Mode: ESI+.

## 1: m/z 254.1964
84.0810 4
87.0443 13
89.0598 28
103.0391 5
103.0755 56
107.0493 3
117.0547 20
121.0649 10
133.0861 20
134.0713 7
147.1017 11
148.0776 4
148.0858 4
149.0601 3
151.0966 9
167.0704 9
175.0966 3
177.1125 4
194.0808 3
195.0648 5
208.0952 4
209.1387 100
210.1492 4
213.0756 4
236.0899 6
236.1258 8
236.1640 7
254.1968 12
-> Likely formula C11H24O5 ([M+NH4]+, ion C11H28NO5+). Class: Organooxygen compounds. It comes off at 162 s.
Candidates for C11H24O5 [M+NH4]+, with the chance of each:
1-[2-[2-(2-ethoxyethoxy)ethoxy]ethoxy]-2-methoxyethane, CCOCCOCCOCCOCCOC 0.21
none of these 0.79
Fragment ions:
87.0443 C4H7O2+
89.0598 C4H9O2+
103.0391 C4H7O3+
103.0755 C5H11O2+
117.0547 C5H9O3+
121.0649 C8H9O+
151.0966 C6H15O4+
177.1125 C8H17O4+
209.1387 C9H21O5+
254.1968 C11H28NO5+ (precursor)

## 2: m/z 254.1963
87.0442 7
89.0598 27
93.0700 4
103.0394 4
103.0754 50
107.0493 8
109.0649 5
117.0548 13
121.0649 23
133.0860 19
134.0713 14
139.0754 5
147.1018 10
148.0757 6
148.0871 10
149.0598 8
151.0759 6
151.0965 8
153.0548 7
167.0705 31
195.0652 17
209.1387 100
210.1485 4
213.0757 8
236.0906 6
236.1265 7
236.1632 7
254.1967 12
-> Likely formula C11H24O5 ([M+NH4]+, ion C11H28NO5+). A better scan would help confirm this. It comes off at 156 s.
Fragment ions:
87.0442 C4H7O2+
89.0598 C4H9O2+
103.0754 C5H11O2+
107.0493 C7H7O+
109.0649 C7H9O+
117.0548 C5H9O3+
121.0649 C8H9O+
139.0754 C8H11O2+
151.0965 C6H15O4+
209.1387 C9H21O5+
254.1967 C11H28NO5+ (precursor)

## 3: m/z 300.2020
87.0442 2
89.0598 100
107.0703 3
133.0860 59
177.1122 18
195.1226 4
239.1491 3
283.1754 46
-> [M+NH4]+ of C12H26O7, probably Hexaethylene glycol, OCCOCCOCCOCCOCCOCCO. Class: Organooxygen compounds. It comes off at 161 s.
Candidates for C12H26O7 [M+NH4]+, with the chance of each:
Hexaethylene glycol, OCCOCCOCCOCCOCCOCCO 0.77
none of these 0.23
Fragment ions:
89.0598 C4H9O2+ from *CCOCCO
283.1754 C12H27O7+

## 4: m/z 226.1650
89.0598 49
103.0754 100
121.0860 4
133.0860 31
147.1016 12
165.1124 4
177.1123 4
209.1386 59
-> [M+NH4]+ of C9H20O5, probably COCCOCCOCCOCCO. Class: Organooxygen compounds. It comes off at 152 s.
Candidates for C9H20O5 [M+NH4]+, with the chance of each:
COCCOCCOCCOCCO 0.81
none of these 0.19
Fragment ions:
89.0598 C4H9O2+
103.0754 C5H11O2+ from *CCOCCOC
147.1016 C7H15O3+ from *CCOCCOCCOC
165.1124 C7H17O4+
209.1386 C9H21O5+

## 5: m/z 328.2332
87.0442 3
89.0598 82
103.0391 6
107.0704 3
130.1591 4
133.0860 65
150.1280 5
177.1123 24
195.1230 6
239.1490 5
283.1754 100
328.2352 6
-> [M+NH4]+ of C14H30O7; best candidate, uncertain: CCOCCOCCOCCOCCOCCOCCO. Class: Organooxygen compounds. It comes off at 164 s.
Candidates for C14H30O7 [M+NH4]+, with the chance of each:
CCOCCOCCOCCOCCOCCOCCO 0.63
none of these 0.37
Fragment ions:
89.0598 C4H9O2+
103.0391 C4H7O3+
150.1280 C10H16N+
177.1123 C8H17O4+
195.1230 C8H19O5+
239.1490 C10H23O6+
283.1754 C12H27O7+
328.2352 C14H34NO7+ (precursor)

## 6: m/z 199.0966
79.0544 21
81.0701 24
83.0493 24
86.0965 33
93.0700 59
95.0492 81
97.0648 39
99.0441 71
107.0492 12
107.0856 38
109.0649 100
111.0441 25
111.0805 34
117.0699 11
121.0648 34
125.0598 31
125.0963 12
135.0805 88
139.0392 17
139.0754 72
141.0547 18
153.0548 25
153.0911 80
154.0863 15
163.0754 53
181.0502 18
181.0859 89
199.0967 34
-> Precursor loses H2O to 181.0859, CH2O2 to 153.0911, C2H4O2 to 139.0754, CH2O2 + H2O to 135.0805. Fragments with one fitting formula: 154.0863 C8H12NO2+, 153.0911 C9H13O2+, 153.0548 C8H9O3+, 141.0547 C7H9O3+, 139.0754 C8H11O2+, 139.0392 C7H7O3+, 135.0805 C9H11O+, 125.0963 C8H13O+, 125.0598 C7H9O2+, 121.0648 C8H9O+, 111.0805 C7H11O+, 111.0441 C6H7O2+, 109.0649 C7H9O+, 107.0856 C8H11+, 107.0492 C7H7O+, 99.0441 C5H7O2+, 97.0648 C6H9O+, 95.0492 C6H7O+, 93.0700 C7H9+, 83.0493 C5H7O+, 81.0701 C6H9+, 79.0544 C6H7+. It comes off at 164 s.

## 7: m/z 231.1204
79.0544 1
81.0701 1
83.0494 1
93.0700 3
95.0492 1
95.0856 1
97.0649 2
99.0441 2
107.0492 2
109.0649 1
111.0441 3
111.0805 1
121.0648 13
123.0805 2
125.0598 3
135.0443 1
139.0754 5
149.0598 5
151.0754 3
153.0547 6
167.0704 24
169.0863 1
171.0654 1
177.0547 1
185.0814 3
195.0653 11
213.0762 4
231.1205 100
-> Best ion formula, uncertain: C9H20NaO5+. It comes off at 156 s.

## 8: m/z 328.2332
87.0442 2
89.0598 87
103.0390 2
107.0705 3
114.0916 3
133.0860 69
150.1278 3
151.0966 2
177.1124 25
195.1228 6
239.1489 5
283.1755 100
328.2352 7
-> [M+NH4]+ of C14H30O7; best candidate, uncertain: CCOCCOCCOCCOCCOCCOCCO. Class: Organooxygen compounds. It comes off at 157 s.
Candidates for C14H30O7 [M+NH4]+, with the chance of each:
CCOCCOCCOCCOCCOCCOCCO 0.63
none of these 0.37
Fragment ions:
89.0598 C4H9O2+
177.1124 C8H17O4+
195.1228 C8H19O5+
239.1489 C10H23O6+
283.1755 C12H27O7+
328.2352 C14H34NO7+ (precursor)

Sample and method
Source given for the study: environmental samples
Acquired on: Q Exactive
Preparation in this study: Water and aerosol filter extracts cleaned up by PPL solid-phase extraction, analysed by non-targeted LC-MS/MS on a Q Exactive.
Material: aerosol filter extract
Title: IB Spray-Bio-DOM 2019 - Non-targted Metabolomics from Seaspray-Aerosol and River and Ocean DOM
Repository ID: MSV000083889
